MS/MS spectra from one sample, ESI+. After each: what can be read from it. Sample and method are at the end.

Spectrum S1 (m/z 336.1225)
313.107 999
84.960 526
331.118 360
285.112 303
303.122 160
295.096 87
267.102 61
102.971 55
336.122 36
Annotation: Likely calcium adduct ion: CaC14H22N3O4+. RT = 133 s

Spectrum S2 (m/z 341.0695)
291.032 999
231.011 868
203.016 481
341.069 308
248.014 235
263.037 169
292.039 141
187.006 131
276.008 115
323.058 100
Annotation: Precursor loses H2O to 323.058. Formula candidates: C15H17O7S+, score 0.85. The first would be C15H16O7S as [M+H]+. Assuming C15H17O7S+: fragments: 323.058 C15H15O6S+, 291.032 C14H11O5S+, 263.037 C13H11O4S+, 231.011 C12H7O3S+, 203.016 C11H7O2S+, 187.006 C7H7O4S+. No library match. RT = 138 s

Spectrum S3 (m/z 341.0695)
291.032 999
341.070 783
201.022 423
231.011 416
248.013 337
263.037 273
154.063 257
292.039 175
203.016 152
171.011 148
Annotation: Formula candidates: C15H17O7S+, score 0.85. Assuming C15H17O7S+: peaks explained: 291.032 C14H11O5S+, 263.037 C13H11O4S+, 231.011 C12H7O3S+, 203.016 C11H7O2S+, 201.022 C8H9O4S+, 171.011 C7H7O3S+. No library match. RT = 144 s

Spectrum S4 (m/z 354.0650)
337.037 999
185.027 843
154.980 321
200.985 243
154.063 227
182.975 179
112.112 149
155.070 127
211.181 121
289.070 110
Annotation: Best ion formula, uncertain: C15H16NO7S+. RT = 149 s.
Peak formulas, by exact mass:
154.063 C8H10O3+•
155.070 C8H11O3+
185.027 C8H9O3S+
200.985 C7H5O5S+
289.070 C15H13O6+
337.037 C15H13O7S+

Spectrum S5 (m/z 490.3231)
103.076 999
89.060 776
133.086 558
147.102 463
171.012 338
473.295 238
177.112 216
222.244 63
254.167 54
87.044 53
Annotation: [M+NH4]+ of C21H44O11, probably COCCOCCOCCOCCOCCOCCOCCOCCOCCOCCO. Class: Organooxygen compounds. RT = 150 s.
Peak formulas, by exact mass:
87.044 C4H7O2+
89.060 C4H9O2+
103.076 C5H11O2+ from *CCOCCOC
133.086 C6H13O3+
147.102 C7H15O3+ from *CCOCCOCCOC
177.112 C8H17O4+
473.295 C21H45O11+
Candidates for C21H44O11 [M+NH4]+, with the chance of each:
COCCOCCOCCOCCOCCOCCOCCOCCOCCOCCO, p=0.74
other, p=0.26

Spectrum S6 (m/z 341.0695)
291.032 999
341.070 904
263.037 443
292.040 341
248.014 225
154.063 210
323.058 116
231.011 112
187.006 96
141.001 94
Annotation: Precursor loses H2O to 323.058. Formula candidates: C15H17O7S+, score 0.56; C16H13N4O3S+, score 0.18. Assuming C15H17O7S+: peaks explained: 323.058 C15H15O6S+, 291.032 C14H11O5S+, 263.037 C13H11O4S+, 231.011 C12H7O3S+, 187.006 C7H7O4S+, 141.001 C6H5O2S+. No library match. RT = 155 s

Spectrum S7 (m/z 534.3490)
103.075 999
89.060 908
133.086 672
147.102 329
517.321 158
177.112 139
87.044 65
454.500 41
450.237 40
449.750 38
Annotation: [M+NH4]+ of C23H48O12, probably COCCOCCOCCOCCOCCOCCOCCOCCOCCOCCOCCO. Class: Organooxygen compounds. RT = 155 s.
Peak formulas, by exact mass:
87.044 C4H7O2+
89.060 C4H9O2+
103.075 C5H11O2+ from *CCOCCOC
133.086 C6H13O3+
147.102 C7H15O3+ from *CCOCCOCCOC
177.112 C8H17O4+
517.321 C23H49O12+
Candidates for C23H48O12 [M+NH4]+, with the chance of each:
COCCOCCOCCOCCOCCOCCOCCOCCOCCOCCOCCO, p=0.77
other, p=0.23

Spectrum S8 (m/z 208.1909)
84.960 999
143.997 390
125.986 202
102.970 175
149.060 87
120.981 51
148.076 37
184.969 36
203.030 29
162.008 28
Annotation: Best ion formula, uncertain: C10H26NO3+. This spectrum alone may not be enough to confirm it. Some main peaks are unassigned, so the spectrum may be mixed. RT = 156 s

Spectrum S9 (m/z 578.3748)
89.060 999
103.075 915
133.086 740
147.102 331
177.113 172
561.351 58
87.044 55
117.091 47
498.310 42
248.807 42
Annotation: [M+NH4]+ of C25H52O13; best candidate, uncertain: COCCOCCOCCOCCOCCOCCOCCOCCOCCOCCOCCOCCO. RT = 160 s.
Peak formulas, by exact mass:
87.044 C4H7O2+
89.060 C4H9O2+
103.075 C5H11O2+
117.091 C6H13O2+
133.086 C6H13O3+
147.102 C7H15O3+
177.113 C8H17O4+
561.351 C25H53O13+
Candidates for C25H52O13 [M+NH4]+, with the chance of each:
COCCOCCOCCOCCOCCOCCOCCOCCOCCOCCOCCOCCO, p=0.70
other, p=0.30

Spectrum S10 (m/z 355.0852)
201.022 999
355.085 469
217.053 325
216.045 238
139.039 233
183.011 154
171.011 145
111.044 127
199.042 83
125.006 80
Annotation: Best ion formula, uncertain: C12H19O12+. May be an in-source fragment. RT = 160 s

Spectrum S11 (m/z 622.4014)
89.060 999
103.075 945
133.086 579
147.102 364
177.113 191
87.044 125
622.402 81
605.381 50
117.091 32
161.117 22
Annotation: [M+NH4]+ of C27H56O14; best candidate, uncertain: COCCOCCOCCOCCOCCOCCOCCOCCOCCOCCOCCOCCOCCO. RT = 163 s.
Peak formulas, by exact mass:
87.044 C4H7O2+
89.060 C4H9O2+
103.075 C5H11O2+
133.086 C6H13O3+
147.102 C7H15O3+
177.113 C8H17O4+
622.402 precursor
Candidates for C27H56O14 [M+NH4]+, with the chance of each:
COCCOCCOCCOCCOCCOCCOCCOCCOCCOCCOCCOCCOCCO, p=0.65
other, p=0.35

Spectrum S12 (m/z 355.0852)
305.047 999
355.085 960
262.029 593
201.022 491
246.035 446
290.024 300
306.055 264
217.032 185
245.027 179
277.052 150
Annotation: Formula candidates: C16H19O7S+, score 0.43; C17H15N4O3S+, score 0.10. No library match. RT = 168 s

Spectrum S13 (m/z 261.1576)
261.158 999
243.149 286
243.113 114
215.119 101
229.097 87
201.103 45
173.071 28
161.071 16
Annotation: Best ion formula, uncertain: C13H22N2NaO2+. This ion alone may not settle the call. RT = 168 s

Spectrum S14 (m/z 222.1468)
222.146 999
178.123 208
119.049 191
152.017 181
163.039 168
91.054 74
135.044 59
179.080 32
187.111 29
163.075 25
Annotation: Best ion formula, uncertain: C11H21NNaO2+. RT = 170 s

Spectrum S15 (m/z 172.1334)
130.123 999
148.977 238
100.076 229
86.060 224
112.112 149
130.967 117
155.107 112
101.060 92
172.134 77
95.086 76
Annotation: C9H18NO2+; most likely C9H17NO2 as [M+H]+. No structure assigned. RT = 170 s.
Peak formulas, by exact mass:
86.060 C4H8NO+
95.086 C7H11+
100.076 C5H10NO+
101.060 C5H9O2+
112.112 C7H14N+
130.123 C7H16NO+
155.107 C9H15O2+
172.134 precursor

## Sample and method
Organism or sample type: Amycolatopsis
Mass spectrometer: Q-Exactive
Study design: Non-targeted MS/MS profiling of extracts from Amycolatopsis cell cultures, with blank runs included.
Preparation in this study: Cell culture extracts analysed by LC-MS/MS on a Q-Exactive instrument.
Material: cell culture extract
Method: Q-Exactive LC-MS/MS
Data set: Amycolatopsis Extracts
